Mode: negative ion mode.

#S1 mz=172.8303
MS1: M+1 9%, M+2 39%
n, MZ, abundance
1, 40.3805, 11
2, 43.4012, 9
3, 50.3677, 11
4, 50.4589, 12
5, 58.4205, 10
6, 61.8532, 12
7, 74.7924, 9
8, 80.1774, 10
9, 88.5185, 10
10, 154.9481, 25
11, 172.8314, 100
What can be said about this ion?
Likely inorganic or metal-containing ion. This scan alone may not settle the call. Retention 5.1 min. Collision energy 77.

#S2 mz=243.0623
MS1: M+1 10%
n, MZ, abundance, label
1, 59.0141, 27, C2H3O2-
2, 110.0245, 12, C5H4NO2-
3, 153.0309, 100, C6H5N2O3- (loss of C3H6O3)
4, 223.8890, 8, 
Best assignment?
[M-H]- of C9H12N2O6; best candidate, uncertain: Pseudouridine, O=c1[nH]cc(C2OC(CO)C(O)C2O)c(=O)[nH]1. Retention 5.1 min. Collision energy 77.
Candidates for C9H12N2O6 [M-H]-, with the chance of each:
  Pseudouridine, O=c1[nH]cc(C2OC(CO)C(O)C2O)c(=O)[nH]1: 60%
  O=C1C=NC(C2OC(CO)C(O)C2O)C(=O)N1: 5%
  5-(3,4,5-trihydroxyoxan-2-yl)-1H-pyrimidine-2,4-dione, O=c1[nH]cc(C2OCC(O)C(O)C2O)c(=O)[nH]1: 4%
  O=c1cc(C2OC(CO)C(O)C2O)[nH]c(=O)[nH]1: 4%
  none of these: 27%

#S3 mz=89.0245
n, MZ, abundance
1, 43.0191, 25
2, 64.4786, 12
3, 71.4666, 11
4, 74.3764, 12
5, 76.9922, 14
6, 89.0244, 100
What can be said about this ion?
The ion is C3H5O3-. Retention 5.1 min. Collision energy 77.

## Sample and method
MS platform: Thermo Orbitrap Exploris 240
This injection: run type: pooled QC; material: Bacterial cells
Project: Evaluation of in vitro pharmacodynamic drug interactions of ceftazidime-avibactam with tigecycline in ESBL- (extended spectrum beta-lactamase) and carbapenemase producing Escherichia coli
